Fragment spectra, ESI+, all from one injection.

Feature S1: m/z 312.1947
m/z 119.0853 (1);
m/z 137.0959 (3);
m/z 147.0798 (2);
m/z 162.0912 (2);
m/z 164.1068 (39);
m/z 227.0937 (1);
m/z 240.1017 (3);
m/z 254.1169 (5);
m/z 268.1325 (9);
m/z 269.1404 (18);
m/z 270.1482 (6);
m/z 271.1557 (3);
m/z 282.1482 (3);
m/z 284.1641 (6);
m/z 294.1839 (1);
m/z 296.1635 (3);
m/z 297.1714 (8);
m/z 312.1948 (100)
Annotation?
[M+H]+ of C20H25NO2; a weak lead is CC1=CC(=O)C(C(C)C)=CC1=Nc1cc(C(C)C)c(O)cc1C or something close to it. RT 5.5 min.
Peak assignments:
  137.0959 = C9H13O+
  147.0798 = C10H11O+
  162.0912 = C10H12NO+
  164.1068 = C10H14NO+
  240.1017 = C15H14NO2+
  254.1169 = C16H16NO2+
  268.1325 = C17H18NO2+
  269.1404 = C17H19NO2+•
  270.1482 = C17H20NO2+
  282.1482 = C18H20NO2+
  284.1641 = C18H22NO2+
  296.1635 = C19H22NO2+
  297.1714 = C19H23NO2+•
  312.1948 = C20H26NO2+ (precursor)
Possible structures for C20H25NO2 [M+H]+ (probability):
  CC1=CC(=O)C(C(C)C)=CC1=Nc1cc(C(C)C)c(O)cc1C (41%)
  not listed (59%)

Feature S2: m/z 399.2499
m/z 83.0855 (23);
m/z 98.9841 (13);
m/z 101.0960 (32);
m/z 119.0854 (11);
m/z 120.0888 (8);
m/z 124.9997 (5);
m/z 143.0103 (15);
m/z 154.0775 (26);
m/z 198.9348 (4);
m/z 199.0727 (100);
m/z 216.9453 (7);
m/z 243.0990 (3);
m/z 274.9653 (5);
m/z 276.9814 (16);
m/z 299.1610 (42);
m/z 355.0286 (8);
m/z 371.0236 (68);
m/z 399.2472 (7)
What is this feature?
[M+H]+ of C18H39O7P, probably Tri(butoxyethyl)phosphate, CCCCOCCOP(=O)(OCCOCCCC)OCCOCCCC. Class: Organic phosphoric acids and derivatives. RT 5.3 min.
Peak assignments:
  83.0855 = C6H11+
  98.9841 = H4O4P+
  101.0960 = C6H13O+ (piece *CCOCCCC)
  119.0854 = C9H11+
  124.9997 = C2H6O4P+
  143.0103 = C2H8O5P+
  154.0775 = C12H10+•
  199.0727 = C6H16O5P+
  299.1610 = C12H28O6P+ (piece *OP(=O)(OCCOCCCC)OCCOCCCC)
  399.2472 = C18H40O7P+ (precursor)
Possible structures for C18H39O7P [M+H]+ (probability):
  Tri(butoxyethyl)phosphate, CCCCOCCOP(=O)(OCCOCCCC)OCCOCCCC (89%)
  not listed (11%)

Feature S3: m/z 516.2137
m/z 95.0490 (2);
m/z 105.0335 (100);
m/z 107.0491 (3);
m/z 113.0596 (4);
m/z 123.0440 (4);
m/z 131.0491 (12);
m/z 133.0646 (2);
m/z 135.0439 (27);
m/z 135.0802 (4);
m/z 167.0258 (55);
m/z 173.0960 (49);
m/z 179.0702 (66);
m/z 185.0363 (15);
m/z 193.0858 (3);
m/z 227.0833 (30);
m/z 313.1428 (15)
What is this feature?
Formula candidates: C27H35NO7P+ (100% of fragment height). RT 5.3 min.

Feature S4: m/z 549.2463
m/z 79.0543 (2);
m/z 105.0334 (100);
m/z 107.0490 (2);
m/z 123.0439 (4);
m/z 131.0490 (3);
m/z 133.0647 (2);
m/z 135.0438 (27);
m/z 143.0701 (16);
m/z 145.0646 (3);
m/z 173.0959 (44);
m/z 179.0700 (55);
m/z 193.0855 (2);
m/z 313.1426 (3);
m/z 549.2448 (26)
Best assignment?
Formula candidates: C32H37O8+ (100% of fragment height). If C32H37O8+: assigned ions: 179.0700 C10H11O3+, 173.0959 C12H13O+, 143.0701 C7H11O3+, 135.0438 C8H7O2+, 123.0439 C7H7O2+, 105.0334 C7H5O+. RT 5.5 min.

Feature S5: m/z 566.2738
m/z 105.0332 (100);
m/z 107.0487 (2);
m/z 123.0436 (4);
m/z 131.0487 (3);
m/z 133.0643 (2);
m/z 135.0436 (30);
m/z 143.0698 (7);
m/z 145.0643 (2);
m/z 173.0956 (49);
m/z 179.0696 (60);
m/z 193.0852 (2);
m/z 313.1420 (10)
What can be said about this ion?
Ion formula probably C30H41NNaO8+. This ion alone may not settle the call. RT 5.5 min.
Peak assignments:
  105.0332 = C7H5O+
  135.0436 = C8H7O2+
  143.0698 = C7H11O3+
  173.0956 = C12H13O+
  179.0696 = C10H11O3+

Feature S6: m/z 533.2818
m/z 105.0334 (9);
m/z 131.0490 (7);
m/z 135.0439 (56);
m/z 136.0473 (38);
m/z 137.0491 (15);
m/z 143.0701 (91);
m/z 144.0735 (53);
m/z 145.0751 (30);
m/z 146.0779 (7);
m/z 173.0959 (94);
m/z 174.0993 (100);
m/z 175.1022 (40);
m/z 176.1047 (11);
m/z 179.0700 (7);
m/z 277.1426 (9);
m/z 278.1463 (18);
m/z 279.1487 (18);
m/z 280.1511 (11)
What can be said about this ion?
Low-mass fragments fit 145.0751 C9H9N2+. RT 5.3 min.

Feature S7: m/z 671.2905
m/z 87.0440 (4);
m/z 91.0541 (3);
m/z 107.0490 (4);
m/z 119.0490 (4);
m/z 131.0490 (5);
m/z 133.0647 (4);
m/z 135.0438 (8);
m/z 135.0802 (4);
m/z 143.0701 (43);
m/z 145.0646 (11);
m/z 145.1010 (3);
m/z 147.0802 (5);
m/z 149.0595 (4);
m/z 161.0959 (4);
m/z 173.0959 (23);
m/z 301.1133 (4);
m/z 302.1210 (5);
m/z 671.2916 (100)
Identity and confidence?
Formula candidates: C32H47O15+ (100% of fragment height). Top candidate: [M+H]+ of C32H46O15. If C32H47O15+: peaks explained: 301.1133 C10H21O10+, 173.0959 C12H13O+, 161.0959 C11H13O+, 149.0595 C9H9O2+, 147.0802 C10H11O+, 145.1010 C11H13+, 145.0646 C10H9O+, 143.0701 C7H11O3+, 135.0802 C9H11O+, 135.0438 C8H7O2+, 133.0647 C9H9O+, 131.0490 C9H7O+, 119.0490 C8H7O+, 107.0490 C7H7O+, 91.0541 C7H7+, 87.0440 C4H7O2+. RT 5.2 min.

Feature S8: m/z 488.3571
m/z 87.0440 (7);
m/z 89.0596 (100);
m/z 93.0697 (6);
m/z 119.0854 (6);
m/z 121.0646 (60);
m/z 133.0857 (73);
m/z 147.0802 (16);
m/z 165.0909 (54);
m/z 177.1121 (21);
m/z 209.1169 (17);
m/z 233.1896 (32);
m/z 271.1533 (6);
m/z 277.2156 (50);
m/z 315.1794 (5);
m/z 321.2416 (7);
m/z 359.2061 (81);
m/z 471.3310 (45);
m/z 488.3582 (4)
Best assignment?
[M+NH4]+ of C26H46O7, probably CC(C)(C)CC(C)(C)c1ccc(OCCOCCOCCOCCOCCOCCO)cc1. Class: Benzene and substituted derivatives. RT 5.2 min.
Peak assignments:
  87.0440 = C4H7O2+
  93.0697 = C7H9+
  119.0854 = C9H11+
  121.0646 = C8H9O+
  147.0802 = C10H11O+
  165.0909 = C10H13O2+
  209.1169 = C12H17O3+
  233.1896 = C16H25O+ (piece *CCOc1ccc(C(C)(C)CC(C)(C)C)cc1)
  271.1533 = C14H23O5+
  315.1794 = C16H27O6+
  359.2061 = C18H31O7+ (piece *c1ccc(OCCOCCOCCOCCOCCOCCO)cc1)
  471.3310 = C26H47O7+
  488.3582 = C26H50NO7+ (precursor)
Possible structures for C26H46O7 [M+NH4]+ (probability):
  CC(C)(C)CC(C)(C)c1ccc(OCCOCCOCCOCCOCCOCCO)cc1 (78%)
  not listed (22%)

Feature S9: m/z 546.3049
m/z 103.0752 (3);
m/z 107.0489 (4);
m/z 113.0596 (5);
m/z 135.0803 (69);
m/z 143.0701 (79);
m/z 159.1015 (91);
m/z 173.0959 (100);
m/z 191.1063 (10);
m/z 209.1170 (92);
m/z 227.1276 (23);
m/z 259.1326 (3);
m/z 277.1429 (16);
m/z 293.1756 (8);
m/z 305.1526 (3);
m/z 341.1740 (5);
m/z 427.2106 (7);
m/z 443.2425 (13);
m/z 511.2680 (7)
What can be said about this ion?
[M+NH4]+ of C30H40O8; a weak lead is C=C(C)C(=O)OCC(O)COc1ccc(C(C)(C)c2ccc(OCC(O)COC(=O)C(C)(C)C)cc2)cc1 or something close to it. Class: Benzene and substituted derivatives. RT 5.3 min.
Peak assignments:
  113.0596 = C6H9O2+
  135.0803 = C9H11O+
  143.0701 = C7H11O3+
  159.1015 = C8H15O3+
  173.0959 = C12H13O+
  191.1063 = C12H15O2+
  209.1170 = C12H17O3+
  227.1276 = C12H19O4+
  277.1429 = C16H21O4+
  293.1756 = C17H25O4+
  341.1740 = C21H25O4+
  427.2106 = C25H31O6+
  443.2425 = C26H35O6+
  511.2680 = C30H39O7+
Possible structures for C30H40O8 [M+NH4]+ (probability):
  C=C(C)C(=O)OCC(O)COc1ccc(C(C)(C)c2ccc(OCC(O)COC(=O)C(C)(C)C)cc2)cc1 (41%)
  C=C(C)C(=O)OCC(O)COc1ccc(C(C)(C)c2ccc(OCC(O)COC(=O)C(C)CC)cc2)cc1 (in silico) (3%)
  not listed (56%)

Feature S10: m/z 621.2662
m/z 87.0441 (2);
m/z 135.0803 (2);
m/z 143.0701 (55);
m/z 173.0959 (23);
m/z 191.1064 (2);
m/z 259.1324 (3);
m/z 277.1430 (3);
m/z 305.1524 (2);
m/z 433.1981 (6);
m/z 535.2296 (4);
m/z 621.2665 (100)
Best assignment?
Ion C33H42NaO10+, likely [M+Na]+ of C33H42O10; structure open. Class: Benzene and substituted derivatives. This ion alone may not settle the call. RT 5.4 min.
Peak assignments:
  143.0701 = C7H11O3+
  173.0959 = C12H13O+
  259.1324 = C16H19O3+
  277.1430 = C16H21O4+
  621.2665 = C33H42NaO10+ (precursor)

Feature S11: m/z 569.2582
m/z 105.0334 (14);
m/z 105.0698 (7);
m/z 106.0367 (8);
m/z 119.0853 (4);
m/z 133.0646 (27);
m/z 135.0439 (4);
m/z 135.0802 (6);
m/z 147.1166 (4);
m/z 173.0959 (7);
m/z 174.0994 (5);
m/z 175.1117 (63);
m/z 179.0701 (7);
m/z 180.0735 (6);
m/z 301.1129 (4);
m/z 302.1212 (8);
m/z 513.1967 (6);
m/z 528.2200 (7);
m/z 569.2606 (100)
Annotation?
[M+H]+ of C30H34F6N2O2; a weak lead is CC1(C)CCc2ccc(CN3CCC(CC4CC4)(C(=O)NCc4cc(C(F)(F)F)cc(C(F)(F)F)c4)C3)cc2O1 or something close to it. RT 5.5 min.
Peak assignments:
  105.0334 = C7H5O+
  105.0698 = C8H9+
  119.0853 = C9H11+
  133.0646 = C9H9O+
  135.0439 = C8H7O2+
  135.0802 = C9H11O+
  147.1166 = C11H15+
  173.0959 = C12H13O+
  513.1967 = C26H27F6N2O2+
  528.2200 = C27H30F6N2O2+•
  569.2606 = C30H35F6N2O2+ (precursor)

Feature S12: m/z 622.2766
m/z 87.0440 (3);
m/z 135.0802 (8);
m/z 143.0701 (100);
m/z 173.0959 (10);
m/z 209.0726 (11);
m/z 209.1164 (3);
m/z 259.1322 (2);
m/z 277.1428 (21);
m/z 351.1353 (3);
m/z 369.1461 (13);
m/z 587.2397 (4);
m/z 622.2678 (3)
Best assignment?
Ion C32H45ClNO9+, likely [M+NH4]+ of C32H41ClO9; structure open. Class: Benzene and substituted derivatives. RT 5.4 min.
Peak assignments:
  135.0802 = C9H11O+
  143.0701 = C7H11O3+
  173.0959 = C12H13O+
  209.0726 = C12H14ClO+
  277.1428 = C16H21O4+
  369.1461 = C19H26ClO5+
  587.2397 = C32H40ClO8+
Possible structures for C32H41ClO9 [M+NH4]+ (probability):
  C=C(C)C(=O)OCC(O)COc1ccc(C(C)(C)c2ccc(OCC(CCl)OCC(O)COC(=O)C(=C)C)cc2)cc1 (in silico) (12%)
  not listed (88%)

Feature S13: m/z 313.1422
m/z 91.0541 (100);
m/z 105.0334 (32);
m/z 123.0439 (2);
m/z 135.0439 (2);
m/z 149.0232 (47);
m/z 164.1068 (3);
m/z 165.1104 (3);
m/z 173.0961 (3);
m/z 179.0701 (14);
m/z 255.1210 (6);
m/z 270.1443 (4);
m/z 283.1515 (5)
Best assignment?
Ion C19H21O4+, likely [M+H]+ of C19H20O4; structure open. Class: Benzene and substituted derivatives. RT 5.4 min.
Peak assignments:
  91.0541 = C7H7+
  105.0334 = C7H5O+
  149.0232 = C8H5O3+
  179.0701 = C10H11O3+

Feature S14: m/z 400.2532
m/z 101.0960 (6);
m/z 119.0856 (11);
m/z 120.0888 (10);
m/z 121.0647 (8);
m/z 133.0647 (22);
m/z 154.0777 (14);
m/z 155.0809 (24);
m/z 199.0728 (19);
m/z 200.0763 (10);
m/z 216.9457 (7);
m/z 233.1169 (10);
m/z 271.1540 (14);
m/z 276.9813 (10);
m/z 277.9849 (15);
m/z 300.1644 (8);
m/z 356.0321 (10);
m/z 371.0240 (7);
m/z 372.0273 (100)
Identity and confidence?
Ion formula probably C18H40O7P+. The selected precursor is its M+1 isotope peak. RT 5.3 min.

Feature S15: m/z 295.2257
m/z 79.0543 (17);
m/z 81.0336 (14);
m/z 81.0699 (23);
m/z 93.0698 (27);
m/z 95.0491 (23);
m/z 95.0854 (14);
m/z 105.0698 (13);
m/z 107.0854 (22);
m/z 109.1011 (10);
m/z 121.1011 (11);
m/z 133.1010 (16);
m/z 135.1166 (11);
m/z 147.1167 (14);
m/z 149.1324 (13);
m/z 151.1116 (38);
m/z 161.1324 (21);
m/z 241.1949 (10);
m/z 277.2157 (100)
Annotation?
A weak lead: FA 18:3;O, C18H30O3, [M+H]+. RT 5.4 min.
Peak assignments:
  79.0543 = C6H7+
  81.0336 = C5H5O+
  81.0699 = C6H9+
  93.0698 = C7H9+
  95.0491 = C6H7O+
  95.0854 = C7H11+
  105.0698 = C8H9+
  107.0854 = C8H11+
  109.1011 = C8H13+
  121.1011 = C9H13+
  133.1010 = C10H13+
  135.1166 = C10H15+
  147.1167 = C11H15+
  149.1324 = C11H17+
  151.1116 = C10H15O+
  161.1324 = C12H17+
  241.1949 = C18H25+
  277.2157 = C18H29O2+

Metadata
Species: Homo sapiens
Mass spectrometer: Q Exactive
Method: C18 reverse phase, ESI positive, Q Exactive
Extract: methanol-water (1:1)
Material: tooth powder
Clinical group: no disease reported
Data set: phase2 1000 teeth
Accession: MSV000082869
